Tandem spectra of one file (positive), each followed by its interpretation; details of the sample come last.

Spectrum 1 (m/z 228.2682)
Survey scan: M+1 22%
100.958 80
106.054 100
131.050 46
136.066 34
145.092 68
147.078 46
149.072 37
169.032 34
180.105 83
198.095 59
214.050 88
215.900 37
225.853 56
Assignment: Ion formula probably C15H34N+. A better scan would help confirm this. Much of the strong signal is not assigned to this ion. Elutes at 7.9 min. Energy setting: 15.

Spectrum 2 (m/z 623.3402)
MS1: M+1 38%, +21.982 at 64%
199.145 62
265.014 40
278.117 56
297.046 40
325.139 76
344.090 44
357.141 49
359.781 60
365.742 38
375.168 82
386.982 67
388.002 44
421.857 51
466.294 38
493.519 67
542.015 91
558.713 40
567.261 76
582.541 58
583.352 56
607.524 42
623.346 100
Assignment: Ion formula C33H51O11+; adduct and structure open. A better scan would help confirm this. Much of the strong signal is not assigned to this ion. Elutes at 7.9 min. Energy setting: 15.

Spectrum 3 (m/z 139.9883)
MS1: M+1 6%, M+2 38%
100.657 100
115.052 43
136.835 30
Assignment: Reads as inorganic or metal-containing ion. A better scan would help confirm this. Confidence 0.78. Elutes at 7.9 min. Energy setting: 15.

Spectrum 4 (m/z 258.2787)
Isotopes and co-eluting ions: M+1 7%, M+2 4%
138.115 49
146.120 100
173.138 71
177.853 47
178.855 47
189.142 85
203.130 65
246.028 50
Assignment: Ion formula probably C16H36NO+. A better scan would help confirm this. Much of the strong signal is not assigned to this ion. Elutes at 7.9 min. Energy setting: 15.

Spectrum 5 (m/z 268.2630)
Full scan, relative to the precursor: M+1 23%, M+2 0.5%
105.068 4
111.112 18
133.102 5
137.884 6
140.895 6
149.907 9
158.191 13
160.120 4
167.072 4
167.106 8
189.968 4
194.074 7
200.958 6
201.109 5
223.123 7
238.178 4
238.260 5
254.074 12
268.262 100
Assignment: Ion formula probably C17H34NO+. Possibly formed in the source. Elutes at 8.0 min. Energy setting: 15.

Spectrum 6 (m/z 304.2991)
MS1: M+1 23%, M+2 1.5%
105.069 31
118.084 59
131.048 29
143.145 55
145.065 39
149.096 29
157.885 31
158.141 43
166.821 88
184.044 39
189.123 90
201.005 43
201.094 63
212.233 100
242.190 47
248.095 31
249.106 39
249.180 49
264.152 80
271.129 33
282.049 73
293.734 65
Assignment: Ion formula probably C21H38N+. A better scan would help confirm this. Much of the strong signal is not assigned to this ion. Elutes at 8.1 min. Energy setting: 15.

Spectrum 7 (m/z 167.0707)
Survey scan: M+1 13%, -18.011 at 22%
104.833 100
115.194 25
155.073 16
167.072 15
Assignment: Ion formula C9H11O3+; adduct and structure open. A better scan would help confirm this. Much of the strong signal is not assigned to this ion. Elutes at 8.1 min. Energy setting: 15.

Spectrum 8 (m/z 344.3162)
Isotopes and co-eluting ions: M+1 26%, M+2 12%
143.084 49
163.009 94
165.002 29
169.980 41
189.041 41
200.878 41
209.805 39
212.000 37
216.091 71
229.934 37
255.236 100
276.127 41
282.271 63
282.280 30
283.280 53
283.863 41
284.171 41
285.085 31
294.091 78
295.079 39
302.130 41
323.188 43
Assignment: Ion formula probably C20H42NO3+. Much of the strong signal is not assigned to this ion. Elutes at 8.1 min. Energy setting: 15.

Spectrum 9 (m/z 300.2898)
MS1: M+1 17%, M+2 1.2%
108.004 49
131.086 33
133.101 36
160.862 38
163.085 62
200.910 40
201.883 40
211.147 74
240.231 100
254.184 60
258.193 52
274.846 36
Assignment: Ion formula probably C18H38NO2+. Much of the strong signal is not assigned to this ion. Elutes at 8.2 min. Energy setting: 15.

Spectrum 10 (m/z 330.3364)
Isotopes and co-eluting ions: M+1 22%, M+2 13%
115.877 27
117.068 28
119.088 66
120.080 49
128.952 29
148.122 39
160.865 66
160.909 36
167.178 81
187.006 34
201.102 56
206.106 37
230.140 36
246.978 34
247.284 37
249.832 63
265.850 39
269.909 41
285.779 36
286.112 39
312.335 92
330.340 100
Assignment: Ion formula probably C20H44NO2+. A better scan would help confirm this. Much of the strong signal is not assigned to this ion. Elutes at 8.3 min. Energy setting: 15.

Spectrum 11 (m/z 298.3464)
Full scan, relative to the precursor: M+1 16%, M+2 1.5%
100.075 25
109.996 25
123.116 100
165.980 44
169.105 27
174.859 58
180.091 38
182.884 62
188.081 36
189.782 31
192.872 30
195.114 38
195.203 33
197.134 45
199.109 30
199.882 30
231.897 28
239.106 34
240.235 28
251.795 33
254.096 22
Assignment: Ion formula probably C20H44N+. A better scan would help confirm this. Much of the strong signal is not assigned to this ion. Elutes at 8.3 min. Energy setting: 15.

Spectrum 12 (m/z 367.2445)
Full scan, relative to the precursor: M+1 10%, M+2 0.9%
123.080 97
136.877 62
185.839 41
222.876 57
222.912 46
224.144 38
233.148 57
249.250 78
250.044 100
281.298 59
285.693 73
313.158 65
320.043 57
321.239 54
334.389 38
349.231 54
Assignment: Ion formula probably C19H36NaO5+. Much of the strong signal is not assigned to this ion. Elutes at 8.3 min. Energy setting: 15.

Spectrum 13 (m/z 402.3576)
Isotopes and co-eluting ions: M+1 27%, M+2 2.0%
283.263 100 C18H35O2+
284.266 20
285.269 3
402.357 7 C23H48NO4+ precursor
Assignment: [M]+ of C23H48NO4; probably 2-hexadecanoyloxyethyl-bis(2-hydroxyethyl)-methylazanium, CCCCCCCCCCCCCCCC(=O)OCC[N+](C)(CCO)CCO or a near isomer. Confidence 0.70. Elutes at 8.4 min. Energy setting: 15.
Candidates, with the chance of each: 2-hexadecanoyloxyethyl-bis(2-hydroxyethyl)-methylazanium, CCCCCCCCCCCCCCCC(=O)OCC[N+](C)(CCO)CCO as [M]+: 70% | 2-[2-[2-(methylamino)ethoxy]ethoxy]ethyl hexadecanoate, CCCCCCCCCCCCCCCC(=O)OCCOCCOCCNC as [M+H]+: 3% | none of these: 27%

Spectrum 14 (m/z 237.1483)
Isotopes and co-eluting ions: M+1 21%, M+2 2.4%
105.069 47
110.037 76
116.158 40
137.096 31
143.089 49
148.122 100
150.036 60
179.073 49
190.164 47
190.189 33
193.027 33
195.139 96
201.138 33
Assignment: Ion formula C14H21O3+; adduct and structure open. A better scan would help confirm this. Much of the strong signal is not assigned to this ion. Elutes at 8.5 min. Energy setting: 15.

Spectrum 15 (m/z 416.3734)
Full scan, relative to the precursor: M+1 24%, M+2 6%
100.024 3
110.105 6
117.906 2
159.932 2
198.129 2
211.799 2
217.814 2
222.861 2
233.108 2
288.917 7
297.280 100 C19H37O2+
298.283 28
299.289 3
314.368 2
319.289 2
336.159 2
350.862 2
391.699 2
404.493 2
416.374 6 C24H50NO4+ precursor
Assignment: Ion formula probably C24H50NO4+. This ion alone may not settle the call. Confidence 0.53. Elutes at 8.5 min. Energy setting: 15.

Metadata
Mass spectrometer: Waters SYNAPT G2-S
